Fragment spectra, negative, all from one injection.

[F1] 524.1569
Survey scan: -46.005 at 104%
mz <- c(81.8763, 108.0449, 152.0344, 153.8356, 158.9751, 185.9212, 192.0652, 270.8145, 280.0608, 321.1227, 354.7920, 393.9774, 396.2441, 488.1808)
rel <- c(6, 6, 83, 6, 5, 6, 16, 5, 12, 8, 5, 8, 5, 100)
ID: Ion formula probably C27H27ClN3O6-. This ion alone may not settle the call. Confidence 0.76. Retention time: 1.7 min. Energy setting: 35.
Peak assignments: 488.1808 C27H26N3O6- (HCl lost); 192.0652 C10H10NO3-; 152.0344 C7H6NO3-; 108.0449 C6H6NO-

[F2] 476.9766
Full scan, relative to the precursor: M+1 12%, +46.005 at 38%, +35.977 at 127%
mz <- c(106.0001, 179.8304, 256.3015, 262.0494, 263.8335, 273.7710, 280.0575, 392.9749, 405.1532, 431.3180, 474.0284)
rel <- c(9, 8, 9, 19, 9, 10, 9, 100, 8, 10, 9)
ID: Reads as inorganic or metal-containing ion. This scan alone may not settle the call. Confidence 0.78. Retention time: 1.7 min. Energy setting: 35.

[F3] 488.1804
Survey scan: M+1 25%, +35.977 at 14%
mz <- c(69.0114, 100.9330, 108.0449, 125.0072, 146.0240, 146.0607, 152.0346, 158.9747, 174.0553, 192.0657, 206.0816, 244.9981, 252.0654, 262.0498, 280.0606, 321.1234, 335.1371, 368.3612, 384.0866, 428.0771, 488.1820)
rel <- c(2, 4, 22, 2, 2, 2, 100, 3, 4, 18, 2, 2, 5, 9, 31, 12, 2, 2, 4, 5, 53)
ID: C27H26N3O6-; most likely C27H27N3O6 as [M-H]-. No structure assigned. Confidence 0.87. Retention time: 1.7 min. Energy setting: 35.
Peak assignments: 488.1820 precursor; 321.1234 C19H17N2O3-; 280.0606 C16H10NO4-; 252.0654 C15H10NO3-; 192.0657 C10H10NO3-; 174.0553 C10H8NO2-; 152.0346 C7H6NO3-; 108.0449 C6H6NO-

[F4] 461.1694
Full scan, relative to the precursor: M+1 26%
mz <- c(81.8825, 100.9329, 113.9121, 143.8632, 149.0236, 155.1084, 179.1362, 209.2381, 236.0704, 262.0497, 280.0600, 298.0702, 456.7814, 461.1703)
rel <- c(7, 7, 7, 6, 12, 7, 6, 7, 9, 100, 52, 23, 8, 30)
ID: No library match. Candidate ion formulas, none certain: C26H25N2O6- (63% of fragment height). Retention time: 1.7 min. Energy setting: 35.

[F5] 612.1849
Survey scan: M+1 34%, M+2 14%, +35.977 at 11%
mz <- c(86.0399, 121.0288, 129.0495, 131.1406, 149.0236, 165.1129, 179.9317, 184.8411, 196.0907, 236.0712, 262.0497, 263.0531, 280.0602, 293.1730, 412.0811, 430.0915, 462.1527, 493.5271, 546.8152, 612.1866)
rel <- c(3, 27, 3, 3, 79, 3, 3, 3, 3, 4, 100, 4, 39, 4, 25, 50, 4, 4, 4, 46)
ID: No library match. Candidate ion formulas, none certain: C34H30NO10- (78% of fragment height). Retention time: 1.7 min. Energy setting: 35.

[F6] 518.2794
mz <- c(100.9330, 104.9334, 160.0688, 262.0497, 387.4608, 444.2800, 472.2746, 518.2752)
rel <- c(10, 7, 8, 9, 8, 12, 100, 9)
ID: Ion formula probably C22H40N5O9-. This ion alone may not settle the call. Confidence 0.86. Retention time: 1.7 min. Energy setting: 35.
Peak assignments: 518.2752 precursor; 472.2746 C21H38N5O7- (CH2O2 lost); 444.2800 C20H38N5O6- (C2H2O3 lost)

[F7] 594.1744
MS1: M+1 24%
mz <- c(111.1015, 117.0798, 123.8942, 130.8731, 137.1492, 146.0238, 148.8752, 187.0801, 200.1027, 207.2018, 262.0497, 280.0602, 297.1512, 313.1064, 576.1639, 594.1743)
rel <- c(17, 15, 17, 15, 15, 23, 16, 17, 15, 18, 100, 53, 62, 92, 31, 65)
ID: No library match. Candidate ion formulas, none certain: C34H28NO9- (65% of fragment height); C26H32N3O11S- (70% of fragment height). The first would be C34H29NO9 as [M-H]-. Assuming C34H28NO9-: peaks explained: 576.1639 C34H26NO8-, 313.1064 C18H17O5-, 280.0602 C16H10NO4-. Neutral losses: H2O to 576.1639. Retention time: 1.7 min. Energy setting: 35.

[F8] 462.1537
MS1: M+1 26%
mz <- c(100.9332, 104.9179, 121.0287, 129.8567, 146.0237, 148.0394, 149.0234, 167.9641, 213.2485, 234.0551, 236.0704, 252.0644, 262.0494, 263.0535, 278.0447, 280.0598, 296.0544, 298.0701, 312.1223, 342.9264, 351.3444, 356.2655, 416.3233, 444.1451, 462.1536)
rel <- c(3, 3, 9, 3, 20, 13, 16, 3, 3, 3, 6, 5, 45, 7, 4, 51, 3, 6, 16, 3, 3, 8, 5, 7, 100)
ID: Ion formula probably C26H24NO7-. Confidence 0.85. Retention time: 1.8 min. Energy setting: 35.
Peak assignments: 462.1536 precursor; 444.1451 C26H22NO6- (H2O lost); 312.1223 C18H18NO4-; 298.0701 C16H12NO5-; 296.0544 C16H10NO5-; 280.0598 C16H10NO4-; 252.0644 C15H10NO3-; 236.0704 C15H10NO2-; 234.0551 C15H8NO2-; 149.0234 C8H5O3-; 148.0394 C8H6NO2-; 121.0287 C7H5O2-

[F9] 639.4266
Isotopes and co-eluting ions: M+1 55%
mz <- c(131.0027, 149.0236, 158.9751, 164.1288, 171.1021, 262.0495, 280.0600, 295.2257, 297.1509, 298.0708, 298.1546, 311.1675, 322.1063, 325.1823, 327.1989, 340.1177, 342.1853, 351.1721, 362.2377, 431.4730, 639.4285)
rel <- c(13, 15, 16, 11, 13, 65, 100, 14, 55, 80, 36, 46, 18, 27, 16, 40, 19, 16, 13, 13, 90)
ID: Ion formula probably C36H61O9-. What was isolated is the M+2 isotope of that ion. Confidence 0.56. Retention time: 1.8 min. Energy setting: 35.

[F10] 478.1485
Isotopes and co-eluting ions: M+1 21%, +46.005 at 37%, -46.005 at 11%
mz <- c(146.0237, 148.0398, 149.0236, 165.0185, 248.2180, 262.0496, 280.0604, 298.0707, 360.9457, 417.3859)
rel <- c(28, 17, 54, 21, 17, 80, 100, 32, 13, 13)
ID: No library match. Candidate ion formulas, none certain: C26H24NO8- (80% of fragment height); C24H23F3NO6- (80% of fragment height). Retention time: 1.8 min. Energy setting: 35.

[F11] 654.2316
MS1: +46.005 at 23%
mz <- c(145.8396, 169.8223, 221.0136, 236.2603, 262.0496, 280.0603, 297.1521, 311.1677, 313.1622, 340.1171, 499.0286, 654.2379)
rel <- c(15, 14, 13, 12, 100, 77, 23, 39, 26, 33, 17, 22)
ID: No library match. Candidate ion formulas, none certain: C30H41NO13P- (74% of fragment height). Retention time: 1.8 min. Energy setting: 35.

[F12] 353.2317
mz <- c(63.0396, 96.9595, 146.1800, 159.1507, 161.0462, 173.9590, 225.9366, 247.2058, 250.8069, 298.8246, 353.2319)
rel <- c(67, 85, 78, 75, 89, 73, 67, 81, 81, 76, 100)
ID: Ion formula probably C20H33O5-. This scan alone may not settle the call. Retention time: 1.8 min. Energy setting: 35.

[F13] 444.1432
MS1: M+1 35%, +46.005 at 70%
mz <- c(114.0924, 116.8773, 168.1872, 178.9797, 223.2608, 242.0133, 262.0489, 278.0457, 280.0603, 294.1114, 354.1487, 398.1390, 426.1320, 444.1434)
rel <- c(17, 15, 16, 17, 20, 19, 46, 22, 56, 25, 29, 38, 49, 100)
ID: Ion formula probably C26H22NO6-. This ion alone may not settle the call. Confidence 0.84. Retention time: 1.8 min. Energy setting: 35.
Peak assignments: 444.1434 precursor; 426.1320 C26H20NO5- (H2O lost); 398.1390 C25H20NO4- (CH2O2 lost); 354.1487 C24H20NO2- (C2H2O4 lost); 294.1114 C18H16NO3-; 280.0603 C16H10NO4-; 114.0924 C6H12NO-

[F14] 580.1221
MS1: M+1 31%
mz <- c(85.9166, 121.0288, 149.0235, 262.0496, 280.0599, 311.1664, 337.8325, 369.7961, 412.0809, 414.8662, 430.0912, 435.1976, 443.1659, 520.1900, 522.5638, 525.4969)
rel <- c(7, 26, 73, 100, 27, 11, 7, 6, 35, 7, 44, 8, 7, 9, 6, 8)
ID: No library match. Candidate ion formulas, none certain: C32H22NO10- (65% of fragment height). Retention time: 1.8 min. Energy setting: 35.

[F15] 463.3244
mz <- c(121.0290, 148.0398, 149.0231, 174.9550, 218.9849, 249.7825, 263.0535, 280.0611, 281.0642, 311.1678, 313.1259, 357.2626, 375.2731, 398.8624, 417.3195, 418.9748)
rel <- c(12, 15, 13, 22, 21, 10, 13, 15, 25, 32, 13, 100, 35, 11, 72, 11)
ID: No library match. Candidate ion formulas, none certain: C24H47O8- (49% of fragment height). Neutral losses: CH2O2 to 417.3195. The spectrum may be mixed. Retention time: 1.8 min. Energy setting: 35.

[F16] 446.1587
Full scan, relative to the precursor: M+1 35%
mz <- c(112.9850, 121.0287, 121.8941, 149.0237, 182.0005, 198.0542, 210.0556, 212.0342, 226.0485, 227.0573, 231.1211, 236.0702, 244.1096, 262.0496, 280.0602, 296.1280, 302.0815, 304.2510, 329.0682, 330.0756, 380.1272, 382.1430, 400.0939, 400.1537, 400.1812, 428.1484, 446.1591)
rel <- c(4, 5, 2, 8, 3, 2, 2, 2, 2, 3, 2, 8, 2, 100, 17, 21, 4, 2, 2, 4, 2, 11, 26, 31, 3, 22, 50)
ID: Ion formula probably C26H24NO6-. Confidence 0.55. Retention time: 1.8 min. Energy setting: 35.
Peak assignments: 446.1591 precursor; 428.1484 C26H22NO5- (H2O lost); 400.1537 C25H22NO4- (CH2O2 lost); 382.1430 C25H20NO3- (CH2O2 + H2O lost); 302.0815 C19H12NO3-; 296.1280 C18H18NO3-; 280.0602 C16H10NO4-; 236.0702 C15H10NO2-; 149.0237 C8H5O3-; 121.0287 C7H5O2-

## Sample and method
Source: Homo sapiens
Acquired on: Obitrap ID-X Tribrid
Run details: decomposition stage: Skeletonised; material: tibial bone; time: 219 days post-mortem; clinical group: deceased body donor; method: HILIC, negative ESI, metabolomics
Data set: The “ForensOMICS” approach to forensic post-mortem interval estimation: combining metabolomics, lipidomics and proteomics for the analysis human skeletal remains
